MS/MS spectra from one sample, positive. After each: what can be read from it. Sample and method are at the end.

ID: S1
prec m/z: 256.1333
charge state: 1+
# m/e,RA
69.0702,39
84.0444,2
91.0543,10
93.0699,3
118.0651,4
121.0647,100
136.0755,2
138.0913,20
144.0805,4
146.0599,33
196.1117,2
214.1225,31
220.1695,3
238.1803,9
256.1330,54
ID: C16H18NO2+; most likely C16H17NO2 as [M+H]+. No structure assigned. Retention 3.8 min.
Ranked candidates for C16H17NO2 [M+H]+: N-[2-(4-hydroxyphenyl)ethyl]-2-phenylacetamide, O=C(Cc1ccccc1)NCCc1ccc(O)cc1 0.45; not listed 0.55
Peaks: 256.1330 C16H18NO2+ precursor; 214.1225 C14H16NO+ loss of C2H2O; 146.0599 C9H8NO+; 138.0913 C8H12NO+; 121.0647 C8H9O+; 118.0651 C8H8N+; 91.0543 C7H7+; 69.0702 C5H9+

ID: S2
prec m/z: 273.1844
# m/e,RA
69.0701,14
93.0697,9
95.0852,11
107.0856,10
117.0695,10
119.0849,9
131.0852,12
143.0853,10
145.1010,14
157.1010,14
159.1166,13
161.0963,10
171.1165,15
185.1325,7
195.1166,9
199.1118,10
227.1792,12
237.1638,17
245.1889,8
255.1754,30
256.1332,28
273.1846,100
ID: Composition C18H25O2+; not identified further. Retention 3.9 min.
Peaks: 273.1846 C18H25O2+ precursor; 237.1638 C18H21+ loss of 2 H2O; 227.1792 C17H23+ loss of CH2O2; 199.1118 C14H15O+ loss of C4H10O; 195.1166 C15H15+ loss of C3H10O2; 185.1325 C14H17+ loss of C4H8O2; 171.1165 C13H15+; 161.0963 C11H13O+; 159.1166 C12H15+; 157.1010 C12H13+; 145.1010 C11H13+; 143.0853 C11H11+; 131.0852 C10H11+; 119.0849 C9H11+; 117.0695 C9H9+; 107.0856 C8H11+; 95.0852 C7H11+; 93.0697 C7H9+; 69.0701 C5H9+

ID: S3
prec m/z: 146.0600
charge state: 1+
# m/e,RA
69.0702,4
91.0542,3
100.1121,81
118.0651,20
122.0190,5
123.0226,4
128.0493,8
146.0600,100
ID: Composition C9H8NO+; not identified further. Retention 4.0 min.

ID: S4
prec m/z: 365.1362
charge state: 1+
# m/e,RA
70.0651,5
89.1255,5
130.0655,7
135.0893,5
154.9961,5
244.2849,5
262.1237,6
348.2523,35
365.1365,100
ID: By mass alone: 130.0655 C9H8N+, 70.0651 C4H8N+. Retention 4.0 min.

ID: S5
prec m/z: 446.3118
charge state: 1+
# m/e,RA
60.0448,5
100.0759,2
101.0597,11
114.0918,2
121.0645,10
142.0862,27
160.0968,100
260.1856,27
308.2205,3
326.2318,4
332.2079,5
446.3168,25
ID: Best ion formula, uncertain: C23H44NO7+. Retention 4.0 min.
Ranked candidates for C23H43NO7 [M+H]+: CCC1CCC(C)C(OC2C(C)CC(C)C(OC3OCC(C)(O)C(NC)C3O)C2O)O1 0.19; not listed 0.81
Peaks: 260.1856 C13H26NO4+; 160.0968 C7H14NO3+; 142.0862 C7H12NO2+; 121.0645 C8H9O+; 101.0597 C5H9O2+; 60.0448 C2H6NO+

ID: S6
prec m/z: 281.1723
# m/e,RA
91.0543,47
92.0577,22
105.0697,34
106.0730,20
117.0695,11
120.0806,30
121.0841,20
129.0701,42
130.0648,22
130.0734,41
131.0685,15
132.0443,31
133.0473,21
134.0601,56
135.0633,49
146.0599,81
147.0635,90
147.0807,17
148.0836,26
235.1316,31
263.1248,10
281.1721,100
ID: Precursor loses C2H6O to 235.1316. By mass alone: 130.0648 C9H8N+, 120.0806 C8H10N+. Retention 4.0 min.

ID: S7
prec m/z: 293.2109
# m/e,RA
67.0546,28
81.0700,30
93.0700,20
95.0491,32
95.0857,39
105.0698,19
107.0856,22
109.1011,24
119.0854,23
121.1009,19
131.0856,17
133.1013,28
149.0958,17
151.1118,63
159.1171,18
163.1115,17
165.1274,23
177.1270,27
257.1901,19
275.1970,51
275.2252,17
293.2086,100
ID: Precursor loses 2 H2O to 257.1901. By mass alone: 165.1274 C11H17O+, 163.1115 C11H15O+, 159.1171 C12H15+, 151.1118 C10H15O+, 149.0958 C10H13O+, 133.1013 C10H13+, 131.0856 C10H11+, 121.1009 C9H13+, 119.0854 C9H11+, 109.1011 C8H13+, 107.0856 C8H11+, 105.0698 C8H9+, 95.0857 C7H11+, 95.0491 C6H7O+, 93.0700 C7H9+, 81.0700 C6H9+, 67.0546 C5H7+. Retention 4.1 min.

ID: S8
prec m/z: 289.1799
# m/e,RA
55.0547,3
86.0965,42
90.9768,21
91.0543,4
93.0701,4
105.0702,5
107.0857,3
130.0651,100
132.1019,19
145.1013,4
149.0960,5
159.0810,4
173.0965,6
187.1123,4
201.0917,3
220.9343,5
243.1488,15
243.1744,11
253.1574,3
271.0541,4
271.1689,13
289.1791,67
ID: Precursor loses H2O to 271.1689, CH2O2 to 243.1744. By mass alone: 86.0965 C5H12N+. Retention 4.2 min.

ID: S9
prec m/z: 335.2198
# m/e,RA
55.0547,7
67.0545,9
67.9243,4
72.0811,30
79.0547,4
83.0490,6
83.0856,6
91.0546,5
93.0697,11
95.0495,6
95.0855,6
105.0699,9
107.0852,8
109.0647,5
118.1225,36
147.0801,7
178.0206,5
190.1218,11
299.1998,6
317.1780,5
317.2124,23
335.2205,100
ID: Best ion formula, uncertain: C18H32NaO4+. Another ion of the same compound would help confirm this. Retention 4.3 min.

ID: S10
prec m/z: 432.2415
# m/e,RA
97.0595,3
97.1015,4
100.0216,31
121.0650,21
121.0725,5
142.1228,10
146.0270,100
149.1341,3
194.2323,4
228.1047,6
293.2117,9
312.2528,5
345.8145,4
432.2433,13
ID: Ranked ion formulas (unconfirmed): C21H38NO6S+ (77% of fragment height). Top candidate: [M+H]+ of C21H37NO6S. Assuming C21H38NO6S+: main product ions: 312.2528 C18H34NO3+, 293.2117 C18H29O3+, 228.1047 C11H18NO2S+, 146.0270 C5H8NO2S+, 142.1228 C8H16NO+, 121.0650 C8H9O+, 100.0216 C4H6NS+, 97.1015 C7H13+. Retention 4.3 min.

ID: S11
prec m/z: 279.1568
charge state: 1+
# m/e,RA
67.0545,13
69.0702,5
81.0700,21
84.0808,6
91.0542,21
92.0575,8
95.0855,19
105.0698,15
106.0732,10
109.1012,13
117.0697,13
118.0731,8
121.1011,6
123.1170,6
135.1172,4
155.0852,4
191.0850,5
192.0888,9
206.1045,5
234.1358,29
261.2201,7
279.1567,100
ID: Precursor loses CH3NO to 234.1358. By mass alone: 135.1172 C10H15+, 123.1170 C9H15+, 121.1011 C9H13+, 109.1012 C8H13+, 95.0855 C7H11+, 84.0808 C5H10N+, 81.0700 C6H9+, 69.0702 C5H9+, 67.0545 C5H7+. Retention 4.4 min.

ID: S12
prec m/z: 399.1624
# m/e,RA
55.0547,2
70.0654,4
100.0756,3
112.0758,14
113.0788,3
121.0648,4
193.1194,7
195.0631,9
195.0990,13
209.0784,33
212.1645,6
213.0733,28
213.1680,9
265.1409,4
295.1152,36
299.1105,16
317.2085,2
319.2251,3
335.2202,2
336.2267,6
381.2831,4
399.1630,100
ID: By mass alone: 121.0648 C8H9O+, 112.0758 C6H10NO+, 100.0756 C5H10NO+, 70.0654 C4H8N+. Retention 4.4 min.

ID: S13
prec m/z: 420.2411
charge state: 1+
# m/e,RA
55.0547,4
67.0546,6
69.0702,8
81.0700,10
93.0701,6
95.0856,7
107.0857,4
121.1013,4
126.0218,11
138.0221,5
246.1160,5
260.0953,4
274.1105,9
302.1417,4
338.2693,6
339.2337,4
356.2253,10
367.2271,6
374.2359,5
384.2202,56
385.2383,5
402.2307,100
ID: Best ion formula, uncertain: C20H38NO6S+. Retention 4.5 min.
Peaks: 402.2307 C20H36NO5S+ loss of H2O; 384.2202 C20H34NO4S+ loss of 2 H2O; 374.2359 C19H36NO4S+ loss of CH2O2; 356.2253 C19H34NO3S+ loss of CH2O2 + H2O; 338.2693 C20H36NO3+ loss of H2O3S; 302.1417 C14H24NO4S+; 274.1105 C12H20NO4S+; 260.0953 C11H18NO4S+; 246.1160 C11H20NO3S+; 138.0221 C3H8NO3S+; 126.0218 C2H8NO3S+; 121.1013 C9H13+; 107.0857 C8H11+; 95.0856 C7H11+; 93.0701 C7H9+; 81.0700 C6H9+; 69.0702 C5H9+; 67.0546 C5H7+; 55.0547 C4H7+

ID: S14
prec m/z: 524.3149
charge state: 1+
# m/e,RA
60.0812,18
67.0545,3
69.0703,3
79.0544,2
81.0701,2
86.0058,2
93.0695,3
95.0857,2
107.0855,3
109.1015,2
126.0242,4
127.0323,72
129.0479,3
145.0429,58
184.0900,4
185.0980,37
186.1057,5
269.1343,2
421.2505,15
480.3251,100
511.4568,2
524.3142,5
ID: Ranked ion formulas (unconfirmed): C27H46N3O5S+ (89% of fragment height). Precursor loses CO2 to 480.3251. By mass alone: 60.0812 C3H10N+. Retention 4.6 min.

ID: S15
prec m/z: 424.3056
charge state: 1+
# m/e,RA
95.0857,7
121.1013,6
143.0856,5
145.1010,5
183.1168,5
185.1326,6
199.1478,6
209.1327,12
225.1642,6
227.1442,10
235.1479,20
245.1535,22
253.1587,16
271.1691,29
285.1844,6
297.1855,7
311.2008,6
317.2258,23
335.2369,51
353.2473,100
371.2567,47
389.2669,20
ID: [M+NH4]+ of C24H38O5; best candidate, uncertain: 7-Ketodeoxycholic acid, CC(CCC(=O)O)C1CCC2C3C(=O)CC4CC(O)CCC4(C)C3CC(O)C12C. Retention 4.6 min.

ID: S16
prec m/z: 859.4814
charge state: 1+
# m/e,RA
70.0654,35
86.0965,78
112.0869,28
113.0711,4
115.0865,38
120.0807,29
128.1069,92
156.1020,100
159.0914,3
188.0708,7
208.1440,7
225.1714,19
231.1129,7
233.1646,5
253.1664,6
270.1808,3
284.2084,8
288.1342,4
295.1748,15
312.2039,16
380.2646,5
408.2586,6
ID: Tentatively Malpinin A, CC=C(NC(=O)C(Cc1ccccc1)NC(=O)C(CC(C)C)NC(=O)C(CCCNC(=N)N)NC(=O)C(CC(C)C)NC(C)=O)C(=O)NC(Cc1c[nH]c2ccccc12)C(=O)O or a related isomer (C44H62N10O8, [M+H]+). Retention 4.8 min.
Ranked candidates for C44H62N10O8 [M+H]+: Malpinin A, CC=C(NC(=O)C(Cc1ccccc1)NC(=O)C(CC(C)C)NC(=O)C(CCCNC(=N)N)NC(=O)C(CC(C)C)NC(C)=O)C(=O)NC(Cc1c[nH]c2ccccc12)C(=O)O 0.39; not listed 0.61
Peaks: 408.2586 C19H38NO8+; 312.2039 C14H26N5O3+; 295.1748 C13H27O7+; 284.2084 C13H26N5O2+; 253.1664 C12H21N4O2+; 233.1646 C14H21N2O+; 231.1129 C13H15N2O2+; 225.1714 C11H21N4O+; 208.1440 C11H18N3O+; 188.0708 C11H10NO2+; 156.1020 C8H14NO2+; 128.1069 C7H14NO+; 120.0807 C8H10N+; 115.0865 C5H11N2O+; 112.0869 C5H10N3+; 86.0965 C5H12N+; 70.0654 C4H8N+

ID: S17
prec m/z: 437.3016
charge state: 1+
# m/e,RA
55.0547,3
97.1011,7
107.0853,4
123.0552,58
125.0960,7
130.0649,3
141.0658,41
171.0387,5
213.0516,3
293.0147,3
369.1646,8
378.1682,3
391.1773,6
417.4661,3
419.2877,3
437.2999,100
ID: Best ion formula, uncertain: C24H41N2O5+. This scan alone may not settle the call. Retention 4.8 min.
Peaks: 437.2999 C24H41N2O5+ precursor; 141.0658 C6H9N2O2+; 130.0649 C9H8N+; 125.0960 C8H13O+; 123.0552 C6H7N2O+; 107.0853 C8H11+; 97.1011 C7H13+; 55.0547 C4H7+

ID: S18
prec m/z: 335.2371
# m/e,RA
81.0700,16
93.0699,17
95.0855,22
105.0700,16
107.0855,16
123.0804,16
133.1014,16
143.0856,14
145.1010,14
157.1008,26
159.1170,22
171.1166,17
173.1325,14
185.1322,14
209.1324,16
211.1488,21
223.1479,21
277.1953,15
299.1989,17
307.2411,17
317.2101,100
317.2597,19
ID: Best ion formula, uncertain: C24H31O+. Possibly formed in the source. Retention 4.9 min.
Peaks: 307.2411 C23H31+ loss of CO; 277.1953 C21H25+ loss of C3H6O; 223.1479 C17H19+; 211.1488 C16H19+; 209.1324 C16H17+; 185.1322 C14H17+; 173.1325 C13H17+; 171.1166 C13H15+; 159.1170 C12H15+; 157.1008 C12H13+; 145.1010 C11H13+; 143.0856 C11H11+; 133.1014 C10H13+; 123.0804 C8H11O+; 107.0855 C8H11+; 105.0700 C8H9+; 95.0855 C7H11+; 93.0699 C7H9+; 81.0700 C6H9+

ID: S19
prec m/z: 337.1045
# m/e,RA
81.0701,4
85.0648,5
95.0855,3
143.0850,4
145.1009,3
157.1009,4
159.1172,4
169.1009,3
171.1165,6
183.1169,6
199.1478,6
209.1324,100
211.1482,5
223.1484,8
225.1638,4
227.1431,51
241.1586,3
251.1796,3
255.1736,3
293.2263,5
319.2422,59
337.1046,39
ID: Best ion formula, uncertain: C18H18NaO5+. This scan alone may not settle the call. Retention 5.0 min.

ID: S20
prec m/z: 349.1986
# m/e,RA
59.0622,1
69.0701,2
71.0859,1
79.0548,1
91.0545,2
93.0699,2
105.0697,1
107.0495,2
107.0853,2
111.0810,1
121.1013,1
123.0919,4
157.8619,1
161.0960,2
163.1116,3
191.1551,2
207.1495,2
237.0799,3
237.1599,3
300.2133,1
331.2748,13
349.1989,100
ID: Best ion formula, uncertain: C18H30NaO5+. This scan alone may not settle the call. Retention 5.0 min.

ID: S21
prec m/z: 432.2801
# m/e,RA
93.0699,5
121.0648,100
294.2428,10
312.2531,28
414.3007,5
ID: By mass alone: 121.0648 C8H9O+, 93.0699 C7H9+. Retention 5.0 min.

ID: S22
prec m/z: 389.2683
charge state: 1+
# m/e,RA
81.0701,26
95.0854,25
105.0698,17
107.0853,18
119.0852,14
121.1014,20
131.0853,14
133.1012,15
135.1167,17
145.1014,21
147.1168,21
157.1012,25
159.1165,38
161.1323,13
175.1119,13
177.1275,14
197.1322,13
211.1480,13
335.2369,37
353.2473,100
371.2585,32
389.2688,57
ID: [M+H-2H2O]+ of C24H40O6; probably CC(CCC(=O)O)C1CCC2C3C(O)C(O)C4CC(O)CCC4(C)C3CC(O)C12C or a near isomer. Class: Steroids and steroid derivatives. Retention 5.0 min.
Ranked candidates: 3beta,7alpha,12alpha-Trihydroxychol-5-en-24-oic Acid, CC(CCC(=O)O)C1CCC2C3C(O)C=C4CC(O)CCC4(C)C3CC(O)C12C as [M+H-H2O]+ 0.11; CC(CCC(=O)O)C1CCC2C3C(O)C(O)C4CC(O)CCC4(C)C3CC(O)C12C as [M+H-2H2O]+ 0.05; CC(CCC(=O)O)C1CCC2C3C(=O)C(O)C4CC(O)CCC4(C)C3CCC12C as [M+H-H2O]+ 0.04; not listed 0.80
Peaks: 389.2688 C24H37O4+ precursor; 371.2585 C24H35O3+ loss of H2O; 353.2473 C24H33O2+ loss of 2 H2O; 335.2369 C24H31O+ loss of 3 H2O; 211.1480 C16H19+; 197.1322 C15H17+; 177.1275 C12H17O+; 175.1119 C12H15O+; 161.1323 C12H17+; 159.1165 C12H15+; 157.1012 C12H13+; 147.1168 C11H15+; 145.1014 C11H13+; 135.1167 C10H15+; 133.1012 C10H13+; 131.0853 C10H11+; 121.1014 C9H13+; 119.0852 C9H11+; 107.0853 C8H11+; 105.0698 C8H9+; 95.0854 C7H11+; 81.0701 C6H9+

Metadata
Source given for the study: environmental samples
Acquired on: Q Exactive
Study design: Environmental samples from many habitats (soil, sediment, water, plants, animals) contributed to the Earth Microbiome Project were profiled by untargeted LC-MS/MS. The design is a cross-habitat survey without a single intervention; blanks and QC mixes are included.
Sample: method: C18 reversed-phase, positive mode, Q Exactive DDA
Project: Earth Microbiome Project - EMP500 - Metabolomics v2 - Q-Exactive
